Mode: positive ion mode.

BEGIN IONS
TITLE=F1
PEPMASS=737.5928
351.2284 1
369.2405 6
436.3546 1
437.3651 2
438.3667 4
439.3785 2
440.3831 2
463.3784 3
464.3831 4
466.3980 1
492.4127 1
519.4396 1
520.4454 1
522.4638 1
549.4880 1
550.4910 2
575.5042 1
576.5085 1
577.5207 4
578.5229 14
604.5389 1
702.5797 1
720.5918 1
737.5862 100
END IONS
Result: Ranked ion formulas (unconfirmed): C42H82NaO8+ 0.09. Eluted at 9.4 min.

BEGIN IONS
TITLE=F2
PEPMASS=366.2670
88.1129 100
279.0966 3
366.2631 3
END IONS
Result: By mass alone: 88.1129 C5H14N+. Eluted at 9.2 min.

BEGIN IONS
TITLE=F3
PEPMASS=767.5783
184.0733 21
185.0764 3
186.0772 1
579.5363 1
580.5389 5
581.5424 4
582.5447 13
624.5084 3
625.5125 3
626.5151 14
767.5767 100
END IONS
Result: Tentative composition C44H81NO7P+. The selected precursor is its M+1 isotope peak. Eluted at 6.3 min.

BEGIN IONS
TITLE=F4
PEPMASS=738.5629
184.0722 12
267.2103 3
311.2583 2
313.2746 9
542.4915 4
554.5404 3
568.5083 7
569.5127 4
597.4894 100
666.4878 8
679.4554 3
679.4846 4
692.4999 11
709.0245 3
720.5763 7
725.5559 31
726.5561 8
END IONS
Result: Ranked ion formulas (unconfirmed): C39H81NO9P+ 0.11. Eluted at 6.1 min.

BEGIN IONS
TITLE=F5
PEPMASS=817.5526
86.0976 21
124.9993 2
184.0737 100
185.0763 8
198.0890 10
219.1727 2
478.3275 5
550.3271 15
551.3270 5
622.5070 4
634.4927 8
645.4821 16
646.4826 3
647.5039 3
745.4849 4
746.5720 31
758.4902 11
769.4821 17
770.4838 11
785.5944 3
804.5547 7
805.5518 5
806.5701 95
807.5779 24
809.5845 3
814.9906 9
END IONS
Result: Tentatively the lipid PC 38:9 (C46H74NO8P, [M+NH4]+). Eluted at 6.2 min.

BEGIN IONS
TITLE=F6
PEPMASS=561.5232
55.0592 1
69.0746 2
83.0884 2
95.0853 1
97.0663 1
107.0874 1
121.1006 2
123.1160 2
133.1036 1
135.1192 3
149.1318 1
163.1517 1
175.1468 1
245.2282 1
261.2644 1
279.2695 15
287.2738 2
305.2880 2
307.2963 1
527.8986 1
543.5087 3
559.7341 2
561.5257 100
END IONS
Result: Precursor loses H2O to 543.5087. Ranked ion formulas (unconfirmed): C37H69O3+ 0.61; C32H69N2O5+ 0.34. Assuming C37H69O3+: fragments: 287.2738 C21H35+, 279.2695 C19H35O+, 149.1318 C11H17+, 123.1160 C9H15+, 121.1006 C9H13+, 95.0853 C7H11+. Eluted at 7.2 min.

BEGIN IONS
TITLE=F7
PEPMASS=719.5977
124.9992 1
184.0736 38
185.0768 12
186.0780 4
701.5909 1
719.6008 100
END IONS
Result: Tentatively the lipid SM 35:1;O2 (C40H81N2O6P, [M+H]+). The selected precursor is its M+2 isotope peak. Eluted at 6.2 min.

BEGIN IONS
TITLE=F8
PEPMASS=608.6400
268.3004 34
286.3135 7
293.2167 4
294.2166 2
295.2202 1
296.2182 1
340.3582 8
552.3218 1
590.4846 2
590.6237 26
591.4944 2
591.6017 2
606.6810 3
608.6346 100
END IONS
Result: C40H82NO2+; most likely C40H81NO2 as [M+H]+. No structure assigned. Likely class: Fatty Acyls. A better scan would help confirm this. Eluted at 9.0 min.
Chance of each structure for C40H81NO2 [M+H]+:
  N-[(2S,3R)-3-hydroxyoctadecan-2-yl]docosanamide, CCCCCCCCCCCCCCCCCCCCCC(=O)NC(C)C(O)CCCCCCCCCCCCCCC, p=30%
  CCCCCCCCCCCCCCCCCCCCCC(=O)NC(CO)CCCCCCCCCCCCCCCC (in silico), p=4%
  none of these, p=66%
Annotated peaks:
  608.6346 C40H82NO2+ (precursor)
  590.6237 C40H80NO+ loss of H2O
  340.3582 C22H46NO+
  268.3004 C18H38N+

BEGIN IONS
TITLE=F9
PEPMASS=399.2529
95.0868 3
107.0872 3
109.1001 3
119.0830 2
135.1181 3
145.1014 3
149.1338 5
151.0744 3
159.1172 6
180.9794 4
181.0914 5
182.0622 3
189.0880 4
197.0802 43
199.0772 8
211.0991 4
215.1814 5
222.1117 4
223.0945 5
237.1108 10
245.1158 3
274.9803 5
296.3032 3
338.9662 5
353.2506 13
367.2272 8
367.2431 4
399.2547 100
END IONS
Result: By mass alone: 159.1172 C12H15+, 145.1014 C11H13+. Eluted at 10.0 min.

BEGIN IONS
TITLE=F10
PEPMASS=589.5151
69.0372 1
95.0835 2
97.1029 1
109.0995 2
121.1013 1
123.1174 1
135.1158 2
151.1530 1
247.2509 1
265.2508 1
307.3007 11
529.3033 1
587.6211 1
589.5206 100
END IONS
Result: By mass alone: 123.1174 C9H15+, 121.1013 C9H13+. Eluted at 7.8 min.

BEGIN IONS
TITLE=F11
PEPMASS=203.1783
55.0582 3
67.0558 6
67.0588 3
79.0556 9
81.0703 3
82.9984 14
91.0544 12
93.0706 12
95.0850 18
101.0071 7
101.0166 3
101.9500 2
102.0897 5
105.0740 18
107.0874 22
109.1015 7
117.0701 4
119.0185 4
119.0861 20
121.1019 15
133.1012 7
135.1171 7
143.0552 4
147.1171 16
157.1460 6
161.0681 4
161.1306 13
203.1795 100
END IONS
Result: Precursor loses C3H6 to 161.1306. By mass alone: 147.1171 C11H15+, 135.1171 C10H15+, 133.1012 C10H13+, 121.1019 C9H13+, 119.0861 C9H11+, 117.0701 C9H9+, 109.1015 C8H13+, 95.0850 C7H11+, 93.0706 C7H9+, 91.0544 C7H7+, 81.0703 C6H9+. Commonly read as 91.0544 (benzyl or tropylium), though other structures fit. Eluted at 9.2 min.

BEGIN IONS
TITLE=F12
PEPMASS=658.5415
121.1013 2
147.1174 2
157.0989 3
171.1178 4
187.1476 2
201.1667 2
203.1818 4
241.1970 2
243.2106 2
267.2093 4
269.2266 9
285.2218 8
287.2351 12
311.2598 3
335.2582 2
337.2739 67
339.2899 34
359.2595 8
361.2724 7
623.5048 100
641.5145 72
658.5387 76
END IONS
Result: Tentative composition C41H72NO5+. Eluted at 7.3 min.
Annotated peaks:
  658.5387 C41H72NO5+ (precursor)
  641.5145 C41H69O5+ loss of NH3
  623.5048 C41H67O4+ loss of H2O + NH3
  361.2724 C23H37O3+
  359.2595 C23H35O3+
  339.2899 C21H39O3+
  337.2739 C21H37O3+
  285.2218 C20H29O+
  269.2266 C20H29+
  171.1178 C13H15+

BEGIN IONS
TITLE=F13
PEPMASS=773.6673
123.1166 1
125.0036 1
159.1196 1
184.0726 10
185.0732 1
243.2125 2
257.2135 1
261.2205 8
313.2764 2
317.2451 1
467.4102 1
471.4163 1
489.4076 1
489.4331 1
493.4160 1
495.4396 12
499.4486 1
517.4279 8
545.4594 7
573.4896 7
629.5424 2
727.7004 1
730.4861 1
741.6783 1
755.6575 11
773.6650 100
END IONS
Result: Precursor loses H2O to 755.6575. By mass alone: 123.1166 C9H15+. Eluted at 9.7 min.

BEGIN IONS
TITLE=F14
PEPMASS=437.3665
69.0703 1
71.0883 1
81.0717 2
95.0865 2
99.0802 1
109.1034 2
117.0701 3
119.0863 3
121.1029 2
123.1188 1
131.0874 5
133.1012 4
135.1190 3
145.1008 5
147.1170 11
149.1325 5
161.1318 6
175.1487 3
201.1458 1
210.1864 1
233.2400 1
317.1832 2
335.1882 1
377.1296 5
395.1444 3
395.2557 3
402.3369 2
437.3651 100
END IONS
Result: By mass alone: 161.1318 C12H17+, 149.1325 C11H17+, 147.1170 C11H15+, 145.1008 C11H13+, 133.1012 C10H13+, 119.0863 C9H11+, 117.0701 C9H9+, 95.0865 C7H11+, 69.0703 C5H9+. Eluted at 9.2 min.

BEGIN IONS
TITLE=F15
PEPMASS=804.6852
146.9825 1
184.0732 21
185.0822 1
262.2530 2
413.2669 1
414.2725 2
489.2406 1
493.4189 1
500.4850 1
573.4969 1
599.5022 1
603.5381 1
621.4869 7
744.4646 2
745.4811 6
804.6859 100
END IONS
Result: C46H95NO7P+; most likely C46H94NO7P as [M+H]+. No structure assigned. Likely class: Glycerophospholipids. Eluted at 9.1 min.
Annotated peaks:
  804.6859 C46H95NO7P+ (precursor)
  621.4869 C34H70O7P+
  262.2530 C18H32N+
  184.0732 C5H15NO4P+

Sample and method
Run type: pooled QC
Data set: Metabolomics Workbench ST000686 - GNPS - Lipodomics and Gestational bisphenol A (BPA) exposure
Accession: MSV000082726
